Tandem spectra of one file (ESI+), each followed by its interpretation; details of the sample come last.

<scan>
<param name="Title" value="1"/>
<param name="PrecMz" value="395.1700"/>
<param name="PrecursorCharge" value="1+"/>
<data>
  <peak mz="271.1329" intensity="33.76" ion="C17H19O3+"/>
  <peak mz="315.1586" intensity="45.07" ion="C19H23O4+"/>
  <peak mz="331.1542" intensity="52.20" ion="C19H23O5+"/>
  <peak mz="333.1696" intensity="37.11" ion="C19H25O5+"/>
  <peak mz="359.1481" intensity="40.16" ion="C20H23O6+"/>
  <peak mz="361.1294" intensity="36.77" ion="C19H21O7+"/>
  <peak mz="361.1639" intensity="47.09"/>
  <peak mz="377.1587" intensity="38.28" ion="C20H25O7+"/>
  <peak mz="379.1802" intensity="49.54"/>
  <peak mz="395.1690" intensity="100.00" ion="C20H27O8+ (precursor)"/>
</data>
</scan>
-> Likely formula C20H26O8 ([M+H]+, ion C20H27O8+). tR 5.8 min.

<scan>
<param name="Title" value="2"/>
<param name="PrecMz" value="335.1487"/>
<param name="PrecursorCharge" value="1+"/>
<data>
  <peak mz="157.1012" intensity="19.54" ion="C12H13+"/>
  <peak mz="229.1217" intensity="21.15" ion="C15H17O2+"/>
  <peak mz="243.1390" intensity="20.23" ion="C16H19O2+"/>
  <peak mz="271.1331" intensity="19.47" ion="C17H19O3+"/>
  <peak mz="289.1435" intensity="29.59" ion="C17H21O4+"/>
  <peak mz="303.1320" intensity="15.54"/>
  <peak mz="317.1380" intensity="27.64" ion="C18H21O5+"/>
  <peak mz="317.1750" intensity="22.33"/>
  <peak mz="318.1381" intensity="16.14"/>
  <peak mz="335.1472" intensity="100.00" ion="C18H23O6+ (precursor)"/>
</data>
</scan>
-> Likely formula C18H22O6 ([M+H]+, ion C18H23O6+). tR 5.9 min.

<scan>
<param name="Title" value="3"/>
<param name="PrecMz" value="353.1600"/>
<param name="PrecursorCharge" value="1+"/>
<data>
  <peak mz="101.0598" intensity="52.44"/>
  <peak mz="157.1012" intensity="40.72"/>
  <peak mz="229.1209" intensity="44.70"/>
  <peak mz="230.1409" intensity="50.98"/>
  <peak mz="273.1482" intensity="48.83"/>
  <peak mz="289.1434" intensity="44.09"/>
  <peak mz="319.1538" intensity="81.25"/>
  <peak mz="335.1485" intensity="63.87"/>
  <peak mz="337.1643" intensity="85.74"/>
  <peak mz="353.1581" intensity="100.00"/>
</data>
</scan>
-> Reads as calcium adduct ion (CaC12H29N2O7+). tR 5.9 min.

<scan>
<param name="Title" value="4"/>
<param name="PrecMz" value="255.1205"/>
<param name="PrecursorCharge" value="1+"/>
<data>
  <peak mz="107.0856" intensity="1.44" ion="C8H11+"/>
  <peak mz="123.0804" intensity="1.79" ion="C8H11O+"/>
  <peak mz="173.0856" intensity="2.85"/>
  <peak mz="183.0632" intensity="1.49" ion="C7H12NaO4+"/>
  <peak mz="193.1223" intensity="1.45"/>
  <peak mz="195.1012" intensity="1.82" ion="C11H15O3+"/>
  <peak mz="232.9291" intensity="2.82"/>
  <peak mz="239.1281" intensity="1.44"/>
  <peak mz="250.9387" intensity="1.59"/>
  <peak mz="255.1202" intensity="100.00" ion="C11H20NaO5+ (precursor)"/>
</data>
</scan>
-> Ion formula probably C11H20NaO5+. A better scan would help confirm this. tR 5.7 min.

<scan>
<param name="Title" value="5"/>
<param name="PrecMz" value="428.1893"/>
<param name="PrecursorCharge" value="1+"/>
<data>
  <peak mz="83.0493" intensity="48.66" ion="C5H7O+"/>
  <peak mz="189.0911" intensity="51.90" ion="C12H13O2+"/>
  <peak mz="203.1067" intensity="52.00" ion="C13H15O2+"/>
  <peak mz="269.1166" intensity="48.07" ion="C17H17O3+"/>
  <peak mz="315.1226" intensity="49.00" ion="C18H19O5+"/>
  <peak mz="329.1735" intensity="51.03"/>
  <peak mz="347.1483" intensity="77.98" ion="C19H23O6+"/>
  <peak mz="375.1428" intensity="54.20" ion="C20H23O7+"/>
  <peak mz="393.1547" intensity="100.00" ion="C20H25O8+"/>
  <peak mz="411.1707" intensity="78.81"/>
</data>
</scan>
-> Ion formula probably C20H30NO9+. A better scan would help confirm this. tR 5.7 min.

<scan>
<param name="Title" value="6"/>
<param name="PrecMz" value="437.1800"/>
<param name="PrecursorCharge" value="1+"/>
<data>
  <peak mz="135.0804" intensity="30.64" ion="C9H11O+"/>
  <peak mz="211.1116" intensity="35.52" ion="C15H15O+"/>
  <peak mz="315.1586" intensity="28.76" ion="C19H23O4+"/>
  <peak mz="357.1698" intensity="30.98" ion="C21H25O5+"/>
  <peak mz="385.1259" intensity="29.74" ion="C21H21O7+"/>
  <peak mz="385.1649" intensity="30.37"/>
  <peak mz="403.1823" intensity="51.03"/>
  <peak mz="419.1685" intensity="37.52" ion="C22H27O8+"/>
  <peak mz="421.1942" intensity="45.39"/>
  <peak mz="437.1811" intensity="100.00" ion="C22H29O9+ (precursor)"/>
</data>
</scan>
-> Ion formula probably C22H29O9+. tR 5.6 min.
Possible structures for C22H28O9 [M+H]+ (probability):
  holocanthone, CC(=O)OC1C(=O)OC2CC3C(C)=CC(=O)C(O)C3(C)C3C4(O)OCC23C1C(C)C4O: 0.38
  something else: 0.62

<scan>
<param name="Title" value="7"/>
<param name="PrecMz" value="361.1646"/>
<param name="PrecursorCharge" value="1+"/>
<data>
  <peak mz="109.0650" intensity="8.98" ion="C7H9O+"/>
  <peak mz="169.1008" intensity="8.00" ion="C13H13+"/>
  <peak mz="255.1382" intensity="9.36" ion="C17H19O2+"/>
  <peak mz="297.1487" intensity="10.03" ion="C19H21O3+"/>
  <peak mz="315.1608" intensity="12.98" ion="C19H23O4+"/>
  <peak mz="321.1324" intensity="7.98" ion="C17H21O6+"/>
  <peak mz="343.1173" intensity="8.96"/>
  <peak mz="343.1541" intensity="11.60" ion="C20H23O5+"/>
  <peak mz="344.1545" intensity="12.41"/>
  <peak mz="361.1637" intensity="100.00" ion="C20H25O6+ (precursor)"/>
</data>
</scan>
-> Likely formula C20H24O6 ([M+H]+, ion C20H25O6+). tR 5.9 min.

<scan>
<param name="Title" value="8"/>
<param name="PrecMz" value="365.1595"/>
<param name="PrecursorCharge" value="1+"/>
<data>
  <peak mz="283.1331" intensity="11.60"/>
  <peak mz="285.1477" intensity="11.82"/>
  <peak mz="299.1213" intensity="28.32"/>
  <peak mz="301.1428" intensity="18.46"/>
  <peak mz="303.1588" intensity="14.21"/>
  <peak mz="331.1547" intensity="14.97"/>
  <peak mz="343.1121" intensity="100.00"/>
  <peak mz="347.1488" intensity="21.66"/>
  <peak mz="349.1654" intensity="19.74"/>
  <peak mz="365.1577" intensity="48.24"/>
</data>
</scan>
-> Likely formula C19H24O7 ([M+H]+, ion C19H25O7+). tR 5.9 min.

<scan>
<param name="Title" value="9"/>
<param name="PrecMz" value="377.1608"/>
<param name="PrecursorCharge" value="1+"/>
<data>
  <peak mz="119.0854" intensity="10.04" ion="C9H11+"/>
  <peak mz="197.1322" intensity="10.24" ion="C15H17+"/>
  <peak mz="271.1334" intensity="10.96" ion="C17H19O3+"/>
  <peak mz="313.1429" intensity="16.15" ion="C19H21O4+"/>
  <peak mz="331.1531" intensity="14.54" ion="C19H23O5+"/>
  <peak mz="341.1385" intensity="10.28" ion="C20H21O5+"/>
  <peak mz="359.1491" intensity="20.07" ion="C20H23O6+"/>
  <peak mz="360.1826" intensity="12.52"/>
  <peak mz="361.1668" intensity="15.81"/>
  <peak mz="377.1579" intensity="100.00" ion="C20H25O7+ (precursor)"/>
</data>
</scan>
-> Likely formula C20H24O7 ([M+H]+, ion C20H25O7+). tR 5.7 min.

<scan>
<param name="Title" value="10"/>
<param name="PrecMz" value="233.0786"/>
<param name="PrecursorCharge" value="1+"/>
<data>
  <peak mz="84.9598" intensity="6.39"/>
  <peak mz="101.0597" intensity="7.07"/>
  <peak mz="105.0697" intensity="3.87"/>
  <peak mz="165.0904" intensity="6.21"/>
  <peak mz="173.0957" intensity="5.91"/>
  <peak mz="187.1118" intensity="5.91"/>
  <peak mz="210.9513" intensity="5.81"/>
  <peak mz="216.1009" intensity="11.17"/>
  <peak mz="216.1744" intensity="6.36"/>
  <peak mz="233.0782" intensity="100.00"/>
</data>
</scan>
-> Ion formula probably C11H14NaO4+. A better scan would help confirm this. tR 5.8 min.

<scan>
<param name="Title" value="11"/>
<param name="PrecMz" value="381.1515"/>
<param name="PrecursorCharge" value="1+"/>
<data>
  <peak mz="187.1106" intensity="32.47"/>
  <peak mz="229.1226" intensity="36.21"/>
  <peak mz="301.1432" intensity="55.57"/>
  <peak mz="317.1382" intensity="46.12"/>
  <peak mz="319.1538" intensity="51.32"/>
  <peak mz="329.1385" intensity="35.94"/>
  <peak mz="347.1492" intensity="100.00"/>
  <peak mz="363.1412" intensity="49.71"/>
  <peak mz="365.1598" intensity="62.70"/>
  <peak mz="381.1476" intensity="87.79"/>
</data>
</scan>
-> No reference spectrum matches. Formula candidates: C19H25O8+ (94% of fragment height). Top candidate: [M+H]+ of C19H24O8. Assuming C19H25O8+: main product ions: 319.1538 C18H23O5+, 317.1382 C18H21O5+, 301.1432 C18H21O4+, 229.1226 C15H17O2+, 187.1106 C13H15O+. Losses from the precursor: H2O to 363.1412. tR 5.6 min.

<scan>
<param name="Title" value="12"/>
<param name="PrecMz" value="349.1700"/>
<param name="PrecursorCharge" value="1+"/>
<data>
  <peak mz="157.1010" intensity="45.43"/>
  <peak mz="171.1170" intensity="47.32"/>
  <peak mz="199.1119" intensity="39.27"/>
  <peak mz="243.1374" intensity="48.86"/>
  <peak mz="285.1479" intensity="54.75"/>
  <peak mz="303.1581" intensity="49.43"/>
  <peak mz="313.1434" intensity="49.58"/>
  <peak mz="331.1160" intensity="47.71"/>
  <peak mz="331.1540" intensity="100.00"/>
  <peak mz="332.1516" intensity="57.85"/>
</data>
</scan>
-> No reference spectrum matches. Formula: undetermined. Fragments with one fitting formula: 171.1170 C13H15+, 157.1010 C12H13+. tR 5.7 min.

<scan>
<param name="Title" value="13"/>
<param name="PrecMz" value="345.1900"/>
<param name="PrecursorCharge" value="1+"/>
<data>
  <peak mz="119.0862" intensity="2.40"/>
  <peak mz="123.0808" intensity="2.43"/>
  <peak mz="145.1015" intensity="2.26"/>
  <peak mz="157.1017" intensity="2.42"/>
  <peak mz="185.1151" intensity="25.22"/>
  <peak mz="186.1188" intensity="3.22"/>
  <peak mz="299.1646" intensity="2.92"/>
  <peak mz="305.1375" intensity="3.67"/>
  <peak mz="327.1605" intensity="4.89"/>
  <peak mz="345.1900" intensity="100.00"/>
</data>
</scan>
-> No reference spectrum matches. Formula: undetermined. Fragments with one fitting formula: 157.1017 C12H13+, 145.1015 C11H13+, 119.0862 C9H11+. tR 5.7 min.

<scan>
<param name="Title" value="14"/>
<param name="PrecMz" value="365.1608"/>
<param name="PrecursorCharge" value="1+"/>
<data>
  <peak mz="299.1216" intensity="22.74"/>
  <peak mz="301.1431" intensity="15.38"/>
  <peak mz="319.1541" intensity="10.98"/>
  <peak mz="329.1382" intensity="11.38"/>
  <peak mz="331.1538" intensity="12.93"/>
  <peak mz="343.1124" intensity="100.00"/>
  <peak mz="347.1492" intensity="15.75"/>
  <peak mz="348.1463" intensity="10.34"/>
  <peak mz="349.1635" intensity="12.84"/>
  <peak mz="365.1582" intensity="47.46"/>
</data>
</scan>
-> Likely formula C19H24O7 ([M+H]+, ion C19H25O7+). tR 5.8 min.

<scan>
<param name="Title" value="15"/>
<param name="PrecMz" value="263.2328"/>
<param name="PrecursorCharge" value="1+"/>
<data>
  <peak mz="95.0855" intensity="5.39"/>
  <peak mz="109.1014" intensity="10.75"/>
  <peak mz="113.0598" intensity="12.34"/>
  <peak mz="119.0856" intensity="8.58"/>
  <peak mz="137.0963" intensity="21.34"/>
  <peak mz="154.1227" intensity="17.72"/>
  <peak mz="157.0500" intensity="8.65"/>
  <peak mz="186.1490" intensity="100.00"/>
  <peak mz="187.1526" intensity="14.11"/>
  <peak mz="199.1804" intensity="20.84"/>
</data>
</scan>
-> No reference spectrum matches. Formula candidates: C13H31N2O3+ (59% of fragment height). tR 5.7 min.

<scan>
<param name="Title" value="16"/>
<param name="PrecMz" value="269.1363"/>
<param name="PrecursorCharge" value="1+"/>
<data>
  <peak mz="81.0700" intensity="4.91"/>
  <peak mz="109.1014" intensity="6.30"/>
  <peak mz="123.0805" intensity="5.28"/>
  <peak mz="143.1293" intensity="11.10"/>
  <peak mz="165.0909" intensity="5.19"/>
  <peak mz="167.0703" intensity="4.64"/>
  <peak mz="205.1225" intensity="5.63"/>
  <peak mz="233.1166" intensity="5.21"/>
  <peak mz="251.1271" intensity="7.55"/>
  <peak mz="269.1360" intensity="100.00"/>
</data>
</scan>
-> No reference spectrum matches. Formula: undetermined. Losses from the precursor: H2O to 251.1271, 2 H2O to 233.1166. Fragments with one fitting formula: 109.1014 C8H13+, 81.0700 C6H9+. tR 5.9 min.

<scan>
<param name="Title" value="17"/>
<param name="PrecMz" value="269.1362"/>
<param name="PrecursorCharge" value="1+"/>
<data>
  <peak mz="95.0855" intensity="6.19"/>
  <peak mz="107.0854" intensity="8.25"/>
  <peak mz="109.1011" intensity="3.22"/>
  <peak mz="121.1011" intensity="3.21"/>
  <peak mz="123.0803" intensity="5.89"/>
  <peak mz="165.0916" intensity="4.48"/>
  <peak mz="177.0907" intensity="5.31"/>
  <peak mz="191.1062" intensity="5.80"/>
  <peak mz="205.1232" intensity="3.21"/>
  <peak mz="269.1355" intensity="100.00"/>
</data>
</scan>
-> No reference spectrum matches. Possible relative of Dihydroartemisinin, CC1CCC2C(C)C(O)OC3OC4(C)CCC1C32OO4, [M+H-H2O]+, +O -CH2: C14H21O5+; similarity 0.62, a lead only. Formula candidates: C14H21O5+ (100% of fragment height). Assuming C14H21O5+: peaks explained: 205.1232 C13H17O2+, 191.1062 C12H15O2+, 177.0907 C11H13O2+, 165.0916 C10H13O2+, 123.0803 C8H11O+, 121.1011 C9H13+, 109.1011 C8H13+, 107.0854 C8H11+, 95.0855 C7H11+. tR 5.9 min.

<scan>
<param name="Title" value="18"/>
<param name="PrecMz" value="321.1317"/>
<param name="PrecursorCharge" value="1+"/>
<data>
  <peak mz="121.1013" intensity="14.77" ion="C9H13+"/>
  <peak mz="145.1015" intensity="16.83" ion="C11H13+"/>
  <peak mz="171.1170" intensity="15.11" ion="C13H15+"/>
  <peak mz="215.1067" intensity="15.12" ion="C14H15O2+"/>
  <peak mz="229.1223" intensity="15.83" ion="C15H17O2+"/>
  <peak mz="257.1539" intensity="19.31"/>
  <peak mz="275.1643" intensity="19.79"/>
  <peak mz="285.1480" intensity="14.26"/>
  <peak mz="303.1588" intensity="25.49"/>
  <peak mz="321.1315" intensity="100.00" ion="C17H21O6+ (precursor)"/>
</data>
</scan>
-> Ion formula probably C17H21O6+. tR 5.8 min.

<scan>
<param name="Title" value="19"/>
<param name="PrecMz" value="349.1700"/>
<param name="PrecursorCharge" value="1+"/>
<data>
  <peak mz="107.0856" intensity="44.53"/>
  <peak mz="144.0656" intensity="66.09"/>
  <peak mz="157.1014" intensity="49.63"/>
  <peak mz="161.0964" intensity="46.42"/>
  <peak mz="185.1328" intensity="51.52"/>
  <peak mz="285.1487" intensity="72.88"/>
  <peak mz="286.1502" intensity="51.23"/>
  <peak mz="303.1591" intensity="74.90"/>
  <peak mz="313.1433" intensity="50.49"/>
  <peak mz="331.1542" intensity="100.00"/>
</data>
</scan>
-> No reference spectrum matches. Formula: undetermined. Fragments with one fitting formula: 157.1014 C12H13+, 144.0656 C6H10NO3+, 107.0856 C8H11+. tR 5.9 min.

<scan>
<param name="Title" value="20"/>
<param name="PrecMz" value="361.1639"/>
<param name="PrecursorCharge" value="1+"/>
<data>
  <peak mz="93.0698" intensity="9.80" ion="C7H9+"/>
  <peak mz="119.0855" intensity="11.51" ion="C9H11+"/>
  <peak mz="161.0963" intensity="8.98" ion="C11H13O+"/>
  <peak mz="183.1167" intensity="9.70" ion="C14H15+"/>
  <peak mz="255.1381" intensity="11.44" ion="C17H19O2+"/>
  <peak mz="297.1483" intensity="12.00" ion="C19H21O3+"/>
  <peak mz="315.1589" intensity="16.91" ion="C19H23O4+"/>
  <peak mz="343.1554" intensity="17.05" ion="C20H23O5+"/>
  <peak mz="344.1511" intensity="10.52"/>
  <peak mz="361.1639" intensity="100.00" ion="C20H25O6+ (precursor)"/>
</data>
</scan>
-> Likely formula C20H24O6 ([M+H]+, ion C20H25O6+). tR 5.6 min.

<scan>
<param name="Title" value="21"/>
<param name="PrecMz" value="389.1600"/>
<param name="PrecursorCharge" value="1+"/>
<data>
  <peak mz="157.1014" intensity="4.04" ion="C12H13+"/>
  <peak mz="169.1014" intensity="4.18" ion="C13H13+"/>
  <peak mz="197.1327" intensity="4.06" ion="C15H17+"/>
  <peak mz="227.1072" intensity="4.36" ion="C15H15O2+"/>
  <peak mz="269.1533" intensity="4.50" ion="C18H21O2+"/>
  <peak mz="325.1441" intensity="4.12" ion="C20H21O4+"/>
  <peak mz="349.1630" intensity="8.42"/>
  <peak mz="353.1385" intensity="4.08" ion="C21H21O5+"/>
  <peak mz="371.1493" intensity="11.11" ion="C21H23O6+"/>
  <peak mz="389.1582" intensity="100.00" ion="C21H25O7+ (precursor)"/>
</data>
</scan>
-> Ion formula probably C21H25O7+. A better scan would help confirm this. tR 5.8 min.

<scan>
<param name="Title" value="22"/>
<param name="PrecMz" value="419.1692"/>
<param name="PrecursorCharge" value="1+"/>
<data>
  <peak mz="95.0855" intensity="5.24" ion="C7H11+"/>
  <peak mz="119.0855" intensity="5.84" ion="C9H11+"/>
  <peak mz="145.1010" intensity="5.24" ion="C11H13+"/>
  <peak mz="195.1168" intensity="5.29" ion="C15H15+"/>
  <peak mz="211.1122" intensity="5.29" ion="C15H15O+"/>
  <peak mz="313.1420" intensity="11.40" ion="C19H21O4+"/>
  <peak mz="327.1590" intensity="5.78" ion="C20H23O4+"/>
  <peak mz="355.1529" intensity="12.04" ion="C21H23O5+"/>
  <peak mz="401.1563" intensity="16.76"/>
  <peak mz="419.1705" intensity="100.00" ion="C22H27O8+ (precursor)"/>
</data>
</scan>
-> Ion formula probably C22H27O8+. tR 5.7 min.

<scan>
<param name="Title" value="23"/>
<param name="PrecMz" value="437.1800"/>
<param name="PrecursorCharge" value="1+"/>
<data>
  <peak mz="109.0649" intensity="23.93" ion="C7H9O+"/>
  <peak mz="311.1645" intensity="25.90" ion="C20H23O3+"/>
  <peak mz="313.1425" intensity="28.22" ion="C19H21O4+"/>
  <peak mz="357.1694" intensity="32.20" ion="C21H25O5+"/>
  <peak mz="385.1653" intensity="23.10"/>
  <peak mz="403.1820" intensity="42.53"/>
  <peak mz="419.1714" intensity="31.74" ion="C22H27O8+"/>
  <peak mz="421.1430" intensity="24.07"/>
  <peak mz="421.1880" intensity="28.66"/>
  <peak mz="437.1795" intensity="100.00" ion="C22H29O9+ (precursor)"/>
</data>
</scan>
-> Ion formula probably C22H29O9+. tR 5.8 min.
Possible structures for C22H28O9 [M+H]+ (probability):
  holocanthone, CC(=O)OC1C(=O)OC2CC3C(C)=CC(=O)C(O)C3(C)C3C4(O)OCC23C1C(C)C4O: 0.29
  Samaderine X, CC(=O)OC1C(=O)OC2CC3C(C)=CC(=O)C(O)C3(C)C3C(O)C(O)C4(C)OCC23C14: 0.08
  something else: 0.63

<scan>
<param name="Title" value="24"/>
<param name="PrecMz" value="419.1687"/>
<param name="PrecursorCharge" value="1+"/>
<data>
  <peak mz="93.0698" intensity="5.87" ion="C7H9+"/>
  <peak mz="123.0805" intensity="10.17" ion="C8H11O+"/>
  <peak mz="133.1015" intensity="5.90" ion="C10H13+"/>
  <peak mz="135.0804" intensity="5.82" ion="C9H11O+"/>
  <peak mz="151.0755" intensity="6.06" ion="C9H11O2+"/>
  <peak mz="163.0751" intensity="5.84" ion="C10H11O2+"/>
  <peak mz="216.1752" intensity="12.34"/>
  <peak mz="295.1338" intensity="10.89" ion="C19H19O3+"/>
  <peak mz="401.1606" intensity="13.95" ion="C22H25O7+"/>
  <peak mz="419.1710" intensity="100.00" ion="C22H27O8+ (precursor)"/>
</data>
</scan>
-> Ion formula probably C22H27O8+. tR 5.8 min.

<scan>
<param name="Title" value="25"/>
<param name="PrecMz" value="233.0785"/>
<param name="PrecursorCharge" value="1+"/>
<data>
  <peak mz="83.0494" intensity="4.95" ion="C5H7O+"/>
  <peak mz="97.0649" intensity="2.50" ion="C6H9O+"/>
  <peak mz="101.0599" intensity="3.18" ion="C5H9O2+"/>
  <peak mz="111.0441" intensity="23.41" ion="C6H7O2+"/>
  <peak mz="115.0754" intensity="20.35" ion="C6H11O2+"/>
  <peak mz="129.0546" intensity="9.51" ion="C6H9O3+"/>
  <peak mz="143.0704" intensity="19.42" ion="C7H11O3+"/>
  <peak mz="161.0810" intensity="22.00" ion="C7H13O4+"/>
  <peak mz="162.0841" intensity="2.07"/>
  <peak mz="233.0786" intensity="100.00" ion="C11H14NaO4+ (precursor)"/>
</data>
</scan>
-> Ion formula probably C11H14NaO4+. tR 5.7 min.

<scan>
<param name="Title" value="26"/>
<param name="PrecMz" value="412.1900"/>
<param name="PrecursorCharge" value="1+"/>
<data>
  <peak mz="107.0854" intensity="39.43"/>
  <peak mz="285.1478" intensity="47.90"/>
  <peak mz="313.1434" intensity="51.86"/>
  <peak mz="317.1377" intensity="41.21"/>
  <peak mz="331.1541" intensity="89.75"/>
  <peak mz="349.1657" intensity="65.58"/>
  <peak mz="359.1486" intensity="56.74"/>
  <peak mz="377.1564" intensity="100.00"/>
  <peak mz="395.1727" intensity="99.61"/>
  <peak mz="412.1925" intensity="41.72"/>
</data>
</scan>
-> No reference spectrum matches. Formula: undetermined. Fragments with one fitting formula: 107.0854 C8H11+. tR 6.0 min.

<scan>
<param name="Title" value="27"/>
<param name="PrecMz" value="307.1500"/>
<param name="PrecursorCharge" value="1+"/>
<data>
  <peak mz="107.0854" intensity="13.21" ion="C8H11+"/>
  <peak mz="145.1010" intensity="13.20" ion="C11H13+"/>
  <peak mz="159.0807" intensity="13.11" ion="C11H11O+"/>
  <peak mz="159.1173" intensity="16.77" ion="C12H15+"/>
  <peak mz="187.1120" intensity="13.18" ion="C13H15O+"/>
  <peak mz="201.1273" intensity="16.98" ion="C14H17O+"/>
  <peak mz="261.1483" intensity="13.55"/>
  <peak mz="271.1334" intensity="13.68"/>
  <peak mz="289.1425" intensity="34.30" ion="C15H22NaO4+"/>
  <peak mz="307.1520" intensity="100.00" ion="C15H24NaO5+ (precursor)"/>
</data>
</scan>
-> Ion formula probably C15H24NaO5+. tR 5.9 min.

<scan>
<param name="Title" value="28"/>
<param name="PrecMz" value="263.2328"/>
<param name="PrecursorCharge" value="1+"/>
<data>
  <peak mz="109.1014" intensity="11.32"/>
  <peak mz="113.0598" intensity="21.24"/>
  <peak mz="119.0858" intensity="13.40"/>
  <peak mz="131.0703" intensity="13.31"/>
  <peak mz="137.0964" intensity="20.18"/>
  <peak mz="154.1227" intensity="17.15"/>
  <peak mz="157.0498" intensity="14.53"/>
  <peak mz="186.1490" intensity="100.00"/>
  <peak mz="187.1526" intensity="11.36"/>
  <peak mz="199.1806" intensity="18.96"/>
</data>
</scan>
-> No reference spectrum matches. Formula: undetermined. tR 5.6 min.

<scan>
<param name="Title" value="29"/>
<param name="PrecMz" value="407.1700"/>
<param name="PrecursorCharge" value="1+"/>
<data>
  <peak mz="301.1421" intensity="16.25" ion="C18H21O4+"/>
  <peak mz="343.1548" intensity="22.50" ion="C20H23O5+"/>
  <peak mz="345.1702" intensity="16.27" ion="C20H25O5+"/>
  <peak mz="361.1648" intensity="18.69" ion="C20H25O6+"/>
  <peak mz="371.1486" intensity="22.63" ion="C21H23O6+"/>
  <peak mz="373.1657" intensity="21.22"/>
  <peak mz="389.1554" intensity="24.27"/>
  <peak mz="390.1601" intensity="17.82"/>
  <peak mz="391.1820" intensity="20.34"/>
  <peak mz="407.1681" intensity="100.00" ion="C21H27O8+ (precursor)"/>
</data>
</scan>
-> Likely formula C21H26O8 ([M+H]+, ion C21H27O8+). tR 5.7 min.

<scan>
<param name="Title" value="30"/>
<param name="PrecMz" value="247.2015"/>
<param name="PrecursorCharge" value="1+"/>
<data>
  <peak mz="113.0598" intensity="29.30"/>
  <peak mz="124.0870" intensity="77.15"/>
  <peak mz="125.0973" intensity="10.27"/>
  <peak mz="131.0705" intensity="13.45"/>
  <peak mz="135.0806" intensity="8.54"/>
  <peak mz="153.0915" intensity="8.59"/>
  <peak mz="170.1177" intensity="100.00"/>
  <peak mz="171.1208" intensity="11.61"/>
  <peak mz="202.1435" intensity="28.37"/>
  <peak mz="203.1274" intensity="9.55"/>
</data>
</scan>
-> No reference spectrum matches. Formula: undetermined. Losses from the precursor: C2H7N to 202.1435. tR 5.6 min.

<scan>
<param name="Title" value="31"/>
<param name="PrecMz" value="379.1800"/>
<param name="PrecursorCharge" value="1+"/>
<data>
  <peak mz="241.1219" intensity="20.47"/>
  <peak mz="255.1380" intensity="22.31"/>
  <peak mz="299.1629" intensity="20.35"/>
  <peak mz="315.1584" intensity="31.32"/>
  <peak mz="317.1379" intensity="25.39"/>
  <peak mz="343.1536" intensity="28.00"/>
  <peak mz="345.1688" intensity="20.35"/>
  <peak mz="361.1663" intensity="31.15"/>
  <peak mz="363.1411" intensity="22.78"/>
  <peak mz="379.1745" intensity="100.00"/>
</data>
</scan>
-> Reads as calcium adduct ion (CaC16H34NO4Cl+). tR 5.9 min.

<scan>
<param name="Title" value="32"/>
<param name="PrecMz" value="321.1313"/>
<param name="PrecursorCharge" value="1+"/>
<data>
  <peak mz="159.1170" intensity="16.77" ion="C12H15+"/>
  <peak mz="173.0959" intensity="16.46" ion="C12H13O+"/>
  <peak mz="176.1074" intensity="16.76"/>
  <peak mz="215.1431" intensity="17.00" ion="C15H19O+"/>
  <peak mz="229.1230" intensity="19.92" ion="C15H17O2+"/>
  <peak mz="257.1174" intensity="18.27" ion="C16H17O3+"/>
  <peak mz="303.1250" intensity="17.74"/>
  <peak mz="303.1590" intensity="26.61"/>
  <peak mz="304.1570" intensity="20.26"/>
  <peak mz="321.1316" intensity="100.00" ion="C17H21O6+ (precursor)"/>
</data>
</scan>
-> Ion formula probably C17H21O6+. tR 5.6 min.

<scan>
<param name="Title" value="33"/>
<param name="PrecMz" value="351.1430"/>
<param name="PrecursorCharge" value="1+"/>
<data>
  <peak mz="171.1171" intensity="23.27" ion="C13H15+"/>
  <peak mz="199.1113" intensity="20.23" ion="C14H15O+"/>
  <peak mz="243.1385" intensity="23.55" ion="C16H19O2+"/>
  <peak mz="245.1172" intensity="20.18" ion="C15H17O3+"/>
  <peak mz="287.1275" intensity="24.91" ion="C17H19O4+"/>
  <peak mz="305.1384" intensity="21.51" ion="C17H21O5+"/>
  <peak mz="317.1401" intensity="32.67"/>
  <peak mz="333.1342" intensity="24.32" ion="C18H21O6+"/>
  <peak mz="335.1490" intensity="29.03"/>
  <peak mz="351.1417" intensity="100.00" ion="C18H23O7+ (precursor)"/>
</data>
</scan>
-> Ion formula probably C18H23O7+. May be an in-source fragment. tR 5.8 min.

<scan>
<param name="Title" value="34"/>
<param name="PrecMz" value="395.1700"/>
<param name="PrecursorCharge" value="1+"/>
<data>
  <peak mz="313.1428" intensity="39.01" ion="C19H21O4+"/>
  <peak mz="315.1215" intensity="48.02" ion="C18H19O5+"/>
  <peak mz="315.1584" intensity="49.80" ion="C19H23O4+"/>
  <peak mz="331.1541" intensity="37.65" ion="C19H23O5+"/>
  <peak mz="343.1535" intensity="38.23"/>
  <peak mz="361.1655" intensity="59.42"/>
  <peak mz="377.1578" intensity="42.87" ion="C20H25O7+"/>
  <peak mz="378.1569" intensity="41.55"/>
  <peak mz="379.1797" intensity="51.90"/>
  <peak mz="395.1701" intensity="100.00" ion="C20H27O8+ (precursor)"/>
</data>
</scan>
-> Likely formula C20H26O8 ([M+H]+, ion C20H27O8+). tR 5.7 min.

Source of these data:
Source given for the study: environmental samples
Mass spectrometer: Q Exactive
Preparation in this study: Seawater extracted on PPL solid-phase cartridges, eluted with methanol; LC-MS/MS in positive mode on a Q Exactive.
Sample metadata: extract: PPL solid-phase extraction; method: positive mode; material: seawater dissolved organic matter
Title: Marine DOM Hawaii K-Bay Survey
